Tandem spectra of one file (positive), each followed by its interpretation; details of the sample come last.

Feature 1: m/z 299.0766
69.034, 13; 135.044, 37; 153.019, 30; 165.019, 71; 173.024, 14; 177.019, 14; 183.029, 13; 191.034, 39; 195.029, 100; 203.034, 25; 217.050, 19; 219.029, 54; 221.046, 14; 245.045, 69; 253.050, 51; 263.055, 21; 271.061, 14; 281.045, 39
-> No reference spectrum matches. No formula scored well. Retention 1.8 min.

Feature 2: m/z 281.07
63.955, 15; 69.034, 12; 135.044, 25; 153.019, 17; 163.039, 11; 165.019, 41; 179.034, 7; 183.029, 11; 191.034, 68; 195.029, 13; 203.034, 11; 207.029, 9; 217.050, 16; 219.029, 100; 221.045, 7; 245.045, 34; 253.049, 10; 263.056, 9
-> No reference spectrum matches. No formula scored well. Retention 1.8 min.

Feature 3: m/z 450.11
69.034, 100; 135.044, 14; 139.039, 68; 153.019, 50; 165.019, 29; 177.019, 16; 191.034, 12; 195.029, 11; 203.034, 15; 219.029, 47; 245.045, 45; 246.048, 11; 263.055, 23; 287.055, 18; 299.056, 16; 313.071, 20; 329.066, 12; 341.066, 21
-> Tentative composition C21H21O11+. The selected precursor is its M+1 isotope peak. (p = 0.65). Retention 1.8 min.

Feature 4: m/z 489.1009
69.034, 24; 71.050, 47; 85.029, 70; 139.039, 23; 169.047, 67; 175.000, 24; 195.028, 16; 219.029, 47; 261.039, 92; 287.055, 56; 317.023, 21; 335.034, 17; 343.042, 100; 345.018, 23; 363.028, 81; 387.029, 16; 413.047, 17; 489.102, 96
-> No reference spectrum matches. No formula scored well. Small ions: 139.039 C7H7O3+, 85.029 C4H5O2+, 71.050 C4H7O+, 69.034 C4H5O+. Retention 1.8 min.

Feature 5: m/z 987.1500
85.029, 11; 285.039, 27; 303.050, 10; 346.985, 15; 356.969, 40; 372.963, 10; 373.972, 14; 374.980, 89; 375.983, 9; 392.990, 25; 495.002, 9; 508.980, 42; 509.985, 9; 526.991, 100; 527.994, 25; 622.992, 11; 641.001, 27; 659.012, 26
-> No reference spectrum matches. No formula scored well. Small ions: 85.029 C4H5O2+. Retention 1.8 min.

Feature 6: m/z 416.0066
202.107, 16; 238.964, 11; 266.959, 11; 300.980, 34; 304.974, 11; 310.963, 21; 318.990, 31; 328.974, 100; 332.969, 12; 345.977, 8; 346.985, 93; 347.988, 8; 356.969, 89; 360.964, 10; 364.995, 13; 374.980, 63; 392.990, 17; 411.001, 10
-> Likely inorganic or metal-containing ion. (p = 0.80). Retention 1.8 min.

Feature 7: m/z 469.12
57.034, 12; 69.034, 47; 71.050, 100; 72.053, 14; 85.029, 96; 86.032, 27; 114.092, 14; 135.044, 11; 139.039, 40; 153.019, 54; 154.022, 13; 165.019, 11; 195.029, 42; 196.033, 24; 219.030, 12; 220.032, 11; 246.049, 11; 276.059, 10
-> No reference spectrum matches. No formula scored well. Small ions: 139.039 C7H7O3+, 114.092 C6H12NO+, 85.029 C4H5O2+. Retention 1.8 min.

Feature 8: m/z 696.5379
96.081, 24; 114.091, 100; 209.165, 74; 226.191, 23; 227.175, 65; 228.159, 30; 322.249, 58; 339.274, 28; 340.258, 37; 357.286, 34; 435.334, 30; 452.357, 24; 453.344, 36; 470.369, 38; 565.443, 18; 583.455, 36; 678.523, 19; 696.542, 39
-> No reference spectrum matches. No formula scored well. Small ions: 114.091 C6H12NO+, 96.081 C6H10N+. Retention 1.8 min.

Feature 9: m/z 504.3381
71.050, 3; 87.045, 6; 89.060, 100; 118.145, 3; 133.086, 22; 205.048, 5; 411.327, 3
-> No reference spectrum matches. No formula scored well. Small ions: 89.060 C4H9O2+, 87.045 C4H7O2+. Retention 1.8 min.

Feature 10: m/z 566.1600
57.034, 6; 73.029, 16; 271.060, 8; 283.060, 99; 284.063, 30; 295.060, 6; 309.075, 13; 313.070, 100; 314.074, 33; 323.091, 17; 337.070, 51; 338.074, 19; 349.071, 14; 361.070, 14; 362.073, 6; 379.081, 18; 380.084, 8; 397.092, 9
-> Tentative composition C26H29O14+. The selected precursor is its M+1 isotope peak. (p = 0.73). Retention 1.8 min.

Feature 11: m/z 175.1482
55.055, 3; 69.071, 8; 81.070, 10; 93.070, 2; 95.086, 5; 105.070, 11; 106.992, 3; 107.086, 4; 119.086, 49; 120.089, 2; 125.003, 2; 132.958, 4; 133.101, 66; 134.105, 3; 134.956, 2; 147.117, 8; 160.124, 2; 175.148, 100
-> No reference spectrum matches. No formula scored well. Small ions: 147.117 C11H15+, 133.101 C10H13+, 119.086 C9H11+, 107.086 C8H11+, 105.070 C8H9+, 95.086 C7H11+, 81.070 C6H9+, 69.071 C5H9+. Retention 1.8 min.

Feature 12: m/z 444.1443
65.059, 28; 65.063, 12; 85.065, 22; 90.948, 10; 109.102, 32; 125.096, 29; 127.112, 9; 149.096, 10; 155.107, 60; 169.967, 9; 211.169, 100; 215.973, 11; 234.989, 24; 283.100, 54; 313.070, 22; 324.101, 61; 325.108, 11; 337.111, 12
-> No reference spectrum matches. No formula scored well. Small ions: 155.107 C9H15O2+, 149.096 C10H13O+, 127.112 C8H15O+, 125.096 C8H13O+, 109.102 C8H13+, 85.065 C5H9O+. Retention 1.8 min.

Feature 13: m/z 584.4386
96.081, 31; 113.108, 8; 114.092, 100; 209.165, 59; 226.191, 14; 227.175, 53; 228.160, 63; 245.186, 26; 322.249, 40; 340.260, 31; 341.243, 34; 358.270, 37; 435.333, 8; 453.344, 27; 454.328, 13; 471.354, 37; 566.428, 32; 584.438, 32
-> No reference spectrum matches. No formula scored well. Small ions: 114.092 C6H12NO+, 113.108 C6H13N2+, 96.081 C6H10N+. Retention 1.9 min.

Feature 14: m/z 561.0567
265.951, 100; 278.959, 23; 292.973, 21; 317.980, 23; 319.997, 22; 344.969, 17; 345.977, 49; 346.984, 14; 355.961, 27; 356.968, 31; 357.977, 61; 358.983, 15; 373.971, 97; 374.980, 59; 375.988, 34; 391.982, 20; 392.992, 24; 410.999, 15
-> Likely inorganic or metal-containing ion. (p = 0.80). Retention 1.9 min.

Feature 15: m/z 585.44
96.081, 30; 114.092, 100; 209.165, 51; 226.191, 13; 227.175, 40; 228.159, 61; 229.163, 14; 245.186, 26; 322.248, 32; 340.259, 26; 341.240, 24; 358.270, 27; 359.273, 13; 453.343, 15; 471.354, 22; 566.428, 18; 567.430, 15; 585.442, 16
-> [M+H]+ of C30H57N5O6; best candidate, uncertain: NCCCCCC(=O)NCCCCCC(=O)NCCCCCC(=O)NCCCCCC(=O)NCCCCCC(=O)O. The selected precursor is its M+1 isotope peak. (p = 0.60). Retention 1.9 min.

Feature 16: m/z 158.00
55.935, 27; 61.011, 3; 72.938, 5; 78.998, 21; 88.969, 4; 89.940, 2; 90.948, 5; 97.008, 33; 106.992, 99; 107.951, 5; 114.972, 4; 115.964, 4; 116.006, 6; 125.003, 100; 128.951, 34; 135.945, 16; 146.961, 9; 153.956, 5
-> Likely inorganic or metal-containing ion. (p = 0.80). Retention 1.9 min.

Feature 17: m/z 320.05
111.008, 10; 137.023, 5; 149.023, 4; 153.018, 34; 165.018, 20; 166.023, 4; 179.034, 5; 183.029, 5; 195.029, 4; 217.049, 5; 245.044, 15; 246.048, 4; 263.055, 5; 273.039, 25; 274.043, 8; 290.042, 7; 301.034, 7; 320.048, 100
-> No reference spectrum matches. No formula scored well. Small ions: 111.008 C5H3O3+. Retention 1.9 min.

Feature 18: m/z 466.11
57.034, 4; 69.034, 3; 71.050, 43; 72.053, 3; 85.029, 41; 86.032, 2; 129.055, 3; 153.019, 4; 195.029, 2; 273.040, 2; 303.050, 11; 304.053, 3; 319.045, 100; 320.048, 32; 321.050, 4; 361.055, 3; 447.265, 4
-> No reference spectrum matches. No formula scored well. Small ions: 85.029 C4H5O2+, 71.050 C4H7O+. Retention 1.9 min.

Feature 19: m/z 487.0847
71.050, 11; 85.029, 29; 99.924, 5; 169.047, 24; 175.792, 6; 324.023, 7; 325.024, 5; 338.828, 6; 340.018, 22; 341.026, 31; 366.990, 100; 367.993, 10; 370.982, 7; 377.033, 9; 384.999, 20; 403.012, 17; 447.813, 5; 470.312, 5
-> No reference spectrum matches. No formula scored well. Small ions: 85.029 C4H5O2+, 71.050 C4H7O+. Retention 1.9 min.

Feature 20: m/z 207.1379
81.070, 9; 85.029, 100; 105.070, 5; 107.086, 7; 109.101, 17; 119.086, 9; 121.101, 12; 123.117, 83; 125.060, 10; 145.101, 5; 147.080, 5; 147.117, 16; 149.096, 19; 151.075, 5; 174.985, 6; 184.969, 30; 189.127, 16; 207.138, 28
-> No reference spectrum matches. No formula scored well. Small ions: 149.096 C10H13O+, 147.117 C11H15+, 147.080 C10H11O+, 145.101 C11H13+, 125.060 C7H9O2+, 123.117 C9H15+, 121.101 C9H13+, 119.086 C9H11+, 109.101 C8H13+, 107.086 C8H11+, 105.070 C8H9+, 85.029 C4H5O2+, 81.070 C6H9+. Retention 1.9 min.

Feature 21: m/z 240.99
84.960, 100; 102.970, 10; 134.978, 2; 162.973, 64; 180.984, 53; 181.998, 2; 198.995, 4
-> Likely inorganic or metal-containing ion. (p = 0.80). Retention 1.9 min.

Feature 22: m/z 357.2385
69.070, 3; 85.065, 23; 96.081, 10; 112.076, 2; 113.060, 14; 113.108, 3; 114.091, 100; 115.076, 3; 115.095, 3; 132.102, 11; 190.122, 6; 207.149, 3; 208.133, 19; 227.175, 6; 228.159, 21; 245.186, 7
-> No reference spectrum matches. No formula scored well. Small ions: 132.102 C6H14NO2+, 114.091 C6H12NO+, 113.060 C6H9O2+, 96.081 C6H10N+, 85.065 C5H9O+. Retention 2.0 min.

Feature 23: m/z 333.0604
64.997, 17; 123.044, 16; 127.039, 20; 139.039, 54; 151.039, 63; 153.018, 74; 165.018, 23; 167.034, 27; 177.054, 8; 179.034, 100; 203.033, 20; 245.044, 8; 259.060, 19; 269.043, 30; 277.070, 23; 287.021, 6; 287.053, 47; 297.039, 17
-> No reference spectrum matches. No formula scored well. Small ions: 151.039 C8H7O3+, 139.039 C7H7O3+, 127.039 C6H7O3+, 123.044 C7H7O2+. Retention 2.0 min.

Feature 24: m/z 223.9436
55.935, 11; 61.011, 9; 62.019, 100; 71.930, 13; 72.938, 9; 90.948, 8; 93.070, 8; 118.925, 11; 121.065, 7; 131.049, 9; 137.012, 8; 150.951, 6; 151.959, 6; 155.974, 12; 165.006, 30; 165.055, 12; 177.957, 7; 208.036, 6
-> Likely inorganic or metal-containing ion. (p = 0.80). Retention 2.0 min.

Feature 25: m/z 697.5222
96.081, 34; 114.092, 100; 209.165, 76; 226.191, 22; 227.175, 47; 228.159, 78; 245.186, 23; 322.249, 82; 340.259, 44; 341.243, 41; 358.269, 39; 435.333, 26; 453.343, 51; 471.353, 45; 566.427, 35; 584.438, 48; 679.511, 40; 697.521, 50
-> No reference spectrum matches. No formula scored well. Small ions: 114.092 C6H12NO+, 96.081 C6H10N+. Retention 2.0 min.

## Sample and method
Sample origin: Euphorbiaceae
Instrument: Q-Exactive Plus
Preparation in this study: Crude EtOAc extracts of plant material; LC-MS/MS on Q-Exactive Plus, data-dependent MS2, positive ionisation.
Method: Q-Exactive Plus, ddMS2, positive mode
Material: plant crude extract
Extract: ethyl acetate
Setting: New Caledonia
Title: New Caledonian Euphorbiaceae part2
